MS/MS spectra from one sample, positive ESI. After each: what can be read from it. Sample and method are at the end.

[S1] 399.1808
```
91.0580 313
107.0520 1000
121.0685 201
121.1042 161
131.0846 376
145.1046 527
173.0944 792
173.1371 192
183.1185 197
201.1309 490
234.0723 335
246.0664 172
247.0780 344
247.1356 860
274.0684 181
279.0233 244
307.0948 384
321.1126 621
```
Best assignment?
Ion formula probably C23H27O6+. This ion alone may not settle the call. Much of the strong signal is not assigned to this ion. RT 260 s.

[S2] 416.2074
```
107.0491 394 = C7H7O+
131.0833 131
145.1010 257 = C11H13+
173.1008 122
173.1311 281
183.1188 74 = C14H15+
201.1270 535 = C14H17O+
203.1469 94
205.1214 78 = C13H17O2+
219.1319 97
229.1248 199 = C15H17O2+
247.1336 1000 = C15H19O3+
283.1318 92 = C18H19O3+
296.0625 75
338.0941 80
363.2112 83
381.1794 171
399.1783 721 = C23H27O6+ loss of NH3
```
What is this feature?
Ion C23H30NO6+, likely [M+NH4]+ of C23H26O6; structure open. Likely class: Prenol lipids. Confidence 0.83. RT 259 s.

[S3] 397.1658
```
107.0497 1000 = C7H7O+
129.0684 156
131.0865 222 = C10H11+
142.0797 164
143.0855 308 = C11H11+
145.1008 140 = C11H13+
155.0847 150 = C12H11+
156.0949 247
157.0655 194 = C11H9O+
157.1009 146 = C12H13+
171.1168 539 = C13H15+
181.1012 312 = C14H13+
199.1118 852 = C14H15O+
201.0914 135 = C13H13O2+
203.1069 282 = C13H15O2+
217.1217 347 = C14H17O2+
227.1035 311
245.1156 891 = C15H17O3+
```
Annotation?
Ion C23H25O6+, likely [M+H]+ of C23H24O6; structure open. Likely class: Prenol lipids. Confidence 0.83. RT 256 s.
Ranked candidates for C23H24O6 [M+H]+: C=C1CC(OC(=O)Cc2ccc(O)cc2)C2C(=C)C(=O)OC2C2C(C)C(=O)CC12 0.11 | something else 0.89

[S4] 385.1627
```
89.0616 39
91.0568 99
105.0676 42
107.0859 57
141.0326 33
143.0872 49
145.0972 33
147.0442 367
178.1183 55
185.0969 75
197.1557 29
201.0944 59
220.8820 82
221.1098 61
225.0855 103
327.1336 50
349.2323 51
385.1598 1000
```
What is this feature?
Ion formula probably C20H26NaO6+. This ion alone may not settle the call. RT 257 s.

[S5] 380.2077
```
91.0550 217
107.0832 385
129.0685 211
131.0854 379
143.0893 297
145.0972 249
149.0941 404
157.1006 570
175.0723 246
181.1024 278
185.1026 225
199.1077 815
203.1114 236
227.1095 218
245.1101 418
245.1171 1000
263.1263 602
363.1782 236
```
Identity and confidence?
Ion C20H30NO6+, likely [M+NH4]+ of C20H26O6; structure open. RT 257 s.

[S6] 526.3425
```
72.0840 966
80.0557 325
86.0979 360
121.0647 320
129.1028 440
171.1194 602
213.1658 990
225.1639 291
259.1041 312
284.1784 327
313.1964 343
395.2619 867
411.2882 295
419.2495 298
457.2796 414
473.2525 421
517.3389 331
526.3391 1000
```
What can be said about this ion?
By mass alone: 86.0979 C5H12N+. Often a marker: 86.0979 (leucine or isoleucine immonium); isomers are possible. RT 272 s.

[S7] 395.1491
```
101.0592 53 = C5H9O2+
107.0490 1000 = C7H7O+
141.0688 281 = C11H9+
147.0775 127
154.0801 98
155.0875 245 = C12H11+
156.0967 66
169.0637 102 = C12H9O+
169.1000 324 = C13H13+
179.0847 35
187.1133 36
197.0958 422 = C14H13O+
201.0923 112 = C13H13O2+
243.1119 611
```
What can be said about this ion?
Ion formula probably C23H23O6+. This ion alone may not settle the call. Confidence 0.79. RT 253 s.

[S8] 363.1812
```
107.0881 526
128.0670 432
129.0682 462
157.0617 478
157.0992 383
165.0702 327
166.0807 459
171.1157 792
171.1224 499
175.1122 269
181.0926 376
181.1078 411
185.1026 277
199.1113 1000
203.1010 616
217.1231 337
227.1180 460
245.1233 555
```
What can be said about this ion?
Ion formula probably C20H27O6+. This ion alone may not settle the call. Much of the strong signal is not assigned to this ion. RT 257 s.

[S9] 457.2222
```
107.0500 667 = C7H7O+
129.0704 75 = C10H9+
131.0883 72
143.0870 132 = C11H11+
155.0862 101 = C12H11+
157.1019 178 = C12H13+
171.1168 280 = C13H15+
173.0960 96 = C12H13O+
181.0987 102
199.1112 584 = C14H15O+
201.0897 70 = C13H13O2+
203.1083 153 = C13H15O2+
217.1223 192 = C14H17O2+
227.1048 305
245.1165 1000 = C15H17O3+
263.1265 134 = C15H19O4+
351.1585 71 = C22H23O4+
397.1647 811 = C23H25O6+ loss of C3H8O
```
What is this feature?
Ion formula probably C26H33O7+. Confidence 0.51. RT 256 s.

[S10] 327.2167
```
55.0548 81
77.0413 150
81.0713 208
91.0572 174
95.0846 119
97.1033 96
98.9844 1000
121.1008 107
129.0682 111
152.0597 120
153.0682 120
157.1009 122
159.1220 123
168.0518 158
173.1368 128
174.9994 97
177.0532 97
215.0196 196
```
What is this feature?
By mass alone: 81.0713 C6H9+, 55.0548 C4H7+. RT 278 s.

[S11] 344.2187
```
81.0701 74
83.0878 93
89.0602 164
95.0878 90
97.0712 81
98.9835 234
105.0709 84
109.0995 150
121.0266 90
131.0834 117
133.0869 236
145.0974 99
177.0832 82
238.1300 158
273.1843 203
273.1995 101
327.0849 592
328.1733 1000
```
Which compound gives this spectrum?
By mass alone: 105.0709 C8H9+, 89.0602 C4H9O2+, 81.0701 C6H9+. Often a marker: 89.0602 (polyethylene glycol unit); isomers are possible. RT 264 s.

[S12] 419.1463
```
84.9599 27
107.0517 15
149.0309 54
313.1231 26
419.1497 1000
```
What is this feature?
Ion formula C23H24NaO6+; adduct and structure open. This ion alone may not settle the call. RT 254 s.

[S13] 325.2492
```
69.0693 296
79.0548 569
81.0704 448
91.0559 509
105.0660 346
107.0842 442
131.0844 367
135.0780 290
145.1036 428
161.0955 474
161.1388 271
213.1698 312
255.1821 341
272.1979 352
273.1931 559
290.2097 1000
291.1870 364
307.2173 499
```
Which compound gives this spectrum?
By mass alone: 161.1388 C6H17N4O+, 81.0704 C6H9+, 79.0548 C6H7+, 69.0693 C5H9+. RT 261 s.

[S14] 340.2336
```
45.0368 354
46.0675 73
57.0705 33
73.0297 578 = C3H5O2+
89.0598 861 = C4H9O2+
101.0980 260
117.0973 187
133.0854 261 = C6H13O3+
139.0727 25
145.1232 169 = C8H17O2+
149.0316 53
172.0798 28
239.1548 467
251.1801 410
295.2103 1000 = C14H31O6+ loss of CH3NO
323.0831 116
```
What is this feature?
Ion C15H34NO7+, likely [M+NH4]+ of C15H30O7; structure open. Confidence 0.90. RT 254 s.
Ranked candidates for C15H30O7 [M+NH4]+: CCCCOCCOCCOCCOCCOCCOC=O (in silico) 0.23 | something else 0.77

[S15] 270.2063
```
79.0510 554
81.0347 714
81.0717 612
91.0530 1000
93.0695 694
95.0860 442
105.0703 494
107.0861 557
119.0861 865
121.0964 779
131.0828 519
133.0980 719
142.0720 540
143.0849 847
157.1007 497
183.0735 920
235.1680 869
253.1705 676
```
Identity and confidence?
Ion formula probably C15H28NO3+. RT 267 s.

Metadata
Source given for the study: unidentified soil organisms
Mass spectrometer: TripleTOF 5600
Study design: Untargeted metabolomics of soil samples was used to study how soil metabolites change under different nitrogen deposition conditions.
Method: positive mode, TripleTOF 5600
Material: soil
Study: Nitrogen deposition soil samples
